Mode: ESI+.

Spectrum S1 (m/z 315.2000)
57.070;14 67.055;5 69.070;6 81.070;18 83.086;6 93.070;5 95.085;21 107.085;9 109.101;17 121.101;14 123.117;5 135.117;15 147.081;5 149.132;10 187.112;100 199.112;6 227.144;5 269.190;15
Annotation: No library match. No confident formula. Fragments with one fitting formula: 149.132 C11H17+, 135.117 C10H15+, 123.117 C9H15+, 109.101 C8H13+, 107.085 C8H11+, 95.085 C7H11+, 93.070 C7H9+, 83.086 C6H11+, 81.070 C6H9+, 69.070 C5H9+, 67.055 C5H7+, 57.070 C4H9+. Elutes at 0.3 min.

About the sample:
Sample origin: Homo sapiens
Instrument: Q Exactive
Method: C18 positive ESI, Q Exactive
Material: anal region
Clinical group: healthy
Extract: ethanol-water (9:1)
Project: Amerindians UrbanizationGradient
MassIVE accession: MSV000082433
